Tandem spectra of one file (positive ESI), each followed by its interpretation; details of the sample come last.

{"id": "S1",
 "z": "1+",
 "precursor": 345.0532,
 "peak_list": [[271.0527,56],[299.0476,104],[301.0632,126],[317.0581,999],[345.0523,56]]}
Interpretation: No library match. Candidate ion formulas, none certain: C18H14ClO5+, score 0.09. Precursor loses CO to 317.0581, CO2 to 301.0632, CH2O2 to 299.0476. Observed at 105 s.

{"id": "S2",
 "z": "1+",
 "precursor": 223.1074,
 "peak_list": [[69.0342,289,"C4H5O+"],[84.0450,104,"C4H6NO+"],[84.0814,108,"C5H10N+"],[86.0606,64,"C4H8NO+"],[94.0294,47,"C5H4NO+"],[110.0604,86,"C6H8NO+"],[112.0396,214,"C5H6NO2+"],[130.0501,999,"C5H8NO3+ (loss of C6H7N)"],[138.0552,75,"C7H8NO2+ (loss of C4H7NO)"],[167.0819,54,"C8H11N2O2+ (loss of C3H4O)"],[185.0921,58,"C8H13N2O3+ (loss of C3H2)"],[195.1130,765,"C10H15N2O2+ (loss of CO)"],[223.1075,177,"C11H15N2O3+ (precursor)"]]}
Interpretation: Best ion formula, uncertain: C11H15N2O3+. Observed at 106 s.

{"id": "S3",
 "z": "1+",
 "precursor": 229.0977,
 "peak_list": [[70.0657,12,"C4H8N+"],[86.0969,11],[105.0700,12,"C8H9+"],[110.0604,87,"C6H8NO+"],[111.0556,13,"C5H7N2O+"],[116.0707,9],[120.0449,10,"C7H6NO+"],[121.0284,5,"C7H5O2+"],[125.0713,10,"C6H9N2O+"],[135.0555,16,"C7H7N2O+ (loss of C6H6O)"],[144.0808,6,"C10H10N+ (loss of C3H3NO2)"],[145.0287,12,"C9H5O2+ (loss of C4H8N2)"],[181.0973,118],[184.0758,21,"C12H10NO+ (loss of CH3NO)"],[201.1028,12,"C12H13N2O+ (loss of CO)"],[211.0868,16,"C13H11N2O+ (loss of H2O)"],[211.1236,5],[229.0974,999,"C13H13N2O2+ (precursor)"]]}
Interpretation: Best ion formula, uncertain: C13H13N2O2+. Observed at 107 s.

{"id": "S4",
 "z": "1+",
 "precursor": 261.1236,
 "peak_list": [[70.0658,128,"C4H8N+"],[86.0606,76,"C4H8NO+"],[114.0553,116,"C5H8NO2+"],[120.0810,999,"C8H10N+"],[131.0493,55,"C9H7O+"],[136.0758,117,"C8H10NO+"],[160.1122,109,"C11H14N+"],[170.0692,43],[170.0962,50,"C12H12N+ (loss of C2H5NO3)"],[187.1230,450,"C12H15N2+ (loss of C2H2O3)"],[188.1071,98,"C12H14NO+ (loss of C2H3NO2)"],[215.1180,573,"C13H15N2O+ (loss of CH2O2)"],[243.1129,193,"C14H15N2O2+ (loss of H2O)"],[261.1234,201,"C14H17N2O3+ (precursor)"]]}
Interpretation: Likely cyclo(-L-Phe-D-6-Hyp), O=C1C(Cc2ccccc2)N=C(O)C2(O)CCCN12 or a close isomer (C14H16N2O3, [M+H]+). Class: Carboxylic acids and derivatives. Observed at 107 s.
Ranked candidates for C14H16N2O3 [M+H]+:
- 30% cyclo(Phe-4-Hyp), O=C1C(Cc2ccccc2)N=C(O)C2CC(O)CN12
- 22% cyclo(-L-Phe-D-6-Hyp), O=C1C(Cc2ccccc2)N=C(O)C2(O)CCCN12
- 8% O=C1NC(Cc2ccccc2)C(=O)N2CCC(O)C12
- 6% 3S-hydroxylcyclo(S-Pro-S-Phe), O=C1NC(Cc2ccccc2)C(=O)N2C(O)CCC12
- 34% other

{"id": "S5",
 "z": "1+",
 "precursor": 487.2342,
 "peak_list": [[70.0658,525,"C4H8N+"],[77.9063,42],[120.0808,208,"C8H10N+"],[151.0506,56,"C7H7N2O2+"],[152.0579,210,"C7H8N2O2+•"],[154.0739,87],[176.8311,51],[208.2316,44],[215.1185,64,"C13H15N2O+"],[217.1344,111,"C13H17N2O+"],[223.8648,43],[225.0997,41],[230.1547,49,"C15H20NO+"],[243.1135,316,"C14H15N2O2+"],[244.1174,101],[245.1288,999,"C14H17N2O2+"],[247.2142,42],[415.2527,45]]}
Interpretation: Best ion formula, uncertain: C28H31N4O4+. Observed at 108 s.
Ranked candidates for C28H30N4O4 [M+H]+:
- 12% O=C1C(=Cc2ccccc2)N=C(O)C2CCCN2C(=O)C(Cc2ccccc2)N=C(O)C2CCCN12 (in silico)
- 88% other

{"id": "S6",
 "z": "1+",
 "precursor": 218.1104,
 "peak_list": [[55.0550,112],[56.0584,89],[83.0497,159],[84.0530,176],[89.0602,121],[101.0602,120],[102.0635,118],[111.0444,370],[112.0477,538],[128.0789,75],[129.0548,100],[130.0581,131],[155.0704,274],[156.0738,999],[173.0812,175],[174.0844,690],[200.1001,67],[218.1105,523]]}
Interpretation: The ion is C10H17O5+. The selected precursor is its M+1 isotope peak. Observed at 109 s.

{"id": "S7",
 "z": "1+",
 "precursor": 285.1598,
 "peak_list": [[120.0810,999,"C8H10N+"],[121.0650,421,"C8H9O+"],[138.0914,172,"C8H12NO+"]]}
Interpretation: Tentatively 2-amino-N-[2-(4-hydroxyphenyl)ethyl]-3-phenylpropanamide, NC(Cc1ccccc1)C(=O)NCCc1ccc(O)cc1 (C17H20N2O2, [M+H]+). Class: Carboxylic acids and derivatives. Observed at 109 s.
Ranked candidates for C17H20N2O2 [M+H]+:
- 63% 2-amino-N-[2-(4-hydroxyphenyl)ethyl]-3-phenylpropanamide, NC(Cc1ccccc1)C(=O)NCCc1ccc(O)cc1
- 37% other

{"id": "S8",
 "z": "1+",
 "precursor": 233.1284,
 "peak_list": [[58.0658,104,"C3H8N+"],[70.0658,598,"C4H8N+"],[86.0606,97,"C4H8NO+"],[86.0969,111,"C5H12N+"],[91.0547,99,"C7H7+"],[120.0810,999,"C8H10N+"],[131.0493,42,"C9H7O+"],[160.1121,159,"C11H14N+ (loss of C2H3NO2)"],[188.1071,197,"C12H14NO+ (loss of CH3NO)"],[205.1334,80,"C12H17N2O+ (loss of CO)"],[216.1019,41,"C13H14NO2+ (loss of NH3)"],[233.1277,140,"C13H17N2O2+ (precursor)"]]}
Interpretation: Likely formula C13H16N2O2 ([M+H]+, ion C13H17N2O2+). Class: Carboxylic acids and derivatives. Observed at 110 s.
Ranked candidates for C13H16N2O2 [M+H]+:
- 30% 3-benzyl-6-ethylpiperazine-2,5-dione, CCC1NC(=O)C(Cc2ccccc2)NC1=O
- 6% 6-benzyl-3,3-dimethylpiperazine-2,5-dione, CC1(C)NC(=O)C(Cc2ccccc2)NC1=O
- 3% 6-ethyl-3-methyl-3-phenylpiperazine-2,5-dione, CCC1NC(=O)C(C)(c2ccccc2)NC1=O
- 61% other

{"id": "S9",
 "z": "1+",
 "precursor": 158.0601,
 "peak_list": [[125.0027,107],[130.0653,999,"C9H8N+ (loss of CO)"],[158.0602,234,"C10H8NO+ (precursor)"]]}
Interpretation: Tentatively Indole-3-acetic acid, O=C(O)Cc1c[nH]c2ccccc12 (C10H9NO2, [M+H-H2O]+). Class: Indoles and derivatives. Observed at 110 s.
Ranked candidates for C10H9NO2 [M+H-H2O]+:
- 58% Indole-3-acetic acid, O=C(O)Cc1c[nH]c2ccccc12
- 42% other

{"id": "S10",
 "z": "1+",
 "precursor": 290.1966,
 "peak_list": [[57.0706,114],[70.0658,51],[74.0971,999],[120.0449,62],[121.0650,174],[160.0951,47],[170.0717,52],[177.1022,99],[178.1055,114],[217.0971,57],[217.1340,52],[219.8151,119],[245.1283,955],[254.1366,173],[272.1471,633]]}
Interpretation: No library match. Formula: undetermined. Observed at 111 s.

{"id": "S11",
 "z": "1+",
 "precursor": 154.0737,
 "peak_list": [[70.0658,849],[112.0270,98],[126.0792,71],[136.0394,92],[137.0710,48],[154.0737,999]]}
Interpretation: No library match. Formula: undetermined. Precursor loses C3H6 to 112.0270. Low-mass fragments fit 137.0710 C7H9N2O+. Observed at 112 s.

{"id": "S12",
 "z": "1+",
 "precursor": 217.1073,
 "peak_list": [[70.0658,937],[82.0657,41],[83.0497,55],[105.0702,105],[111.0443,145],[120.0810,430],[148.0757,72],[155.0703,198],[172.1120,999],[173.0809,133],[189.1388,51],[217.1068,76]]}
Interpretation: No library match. Formula: undetermined. Low-mass fragments fit 155.0703 C8H11O3+, 148.0757 C9H10NO+, 120.0810 C8H10N+, 111.0443 C6H7O2+, 83.0497 C5H7O+. Observed at 112 s.

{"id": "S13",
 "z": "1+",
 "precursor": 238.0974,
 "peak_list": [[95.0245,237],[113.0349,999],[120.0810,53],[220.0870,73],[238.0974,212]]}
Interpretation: Likely formula C14H11N3O ([M+H]+, ion C14H12N3O+). Much of the strong signal is not assigned to this ion. Observed at 116 s.

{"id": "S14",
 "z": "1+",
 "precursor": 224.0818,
 "peak_list": [[120.0559,539,"C6H6N3+"],[136.0507,973,"C6H6N3O+ (loss of C7H4)"],[155.9749,65],[164.0455,158],[177.9564,52],[224.0818,999,"C13H10N3O+ (precursor)"]]}
Interpretation: Best ion formula, uncertain: C13H10N3O+. Observed at 117 s.

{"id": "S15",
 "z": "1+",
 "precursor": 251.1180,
 "peak_list": [[91.0547,102,"C7H7+ benzyl/tropylium"],[106.0655,12,"C7H8N+"],[134.0602,116,"C8H8NO+"],[173.0710,83,"C10H9N2O+ (piece *Cc1nc(=O)c2ccccc2n1C)"],[251.1178,999,"C16H15N2O+ (precursor)"]]}
Interpretation: Likely Arborine, Cn1c(Cc2ccccc2)nc(=O)c2ccccc21 (C16H14N2O, [M+H]+). Class: Diazanaphthalenes. Observed at 119 s.
Ranked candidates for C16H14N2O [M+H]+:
- 80% Arborine, Cn1c(Cc2ccccc2)nc(=O)c2ccccc21
- 6% 2-benzyl-6-methyl-3H-quinazolin-4-one, Cc1ccc2nc(Cc3ccccc3)[nH]c(=O)c2c1
- 6% 2-benzyl-8-methyl-3H-quinazolin-4-one, Cc1cccc2c(=O)[nH]c(Cc3ccccc3)nc12
- 8% other

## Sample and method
Organism or sample type: Bacillus subtilis
Study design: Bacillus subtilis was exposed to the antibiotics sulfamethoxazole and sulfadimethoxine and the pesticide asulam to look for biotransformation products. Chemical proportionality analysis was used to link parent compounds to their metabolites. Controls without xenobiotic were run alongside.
Treatment: asulam
Dataset: ChemProp2-Xenobiotic Metabolism
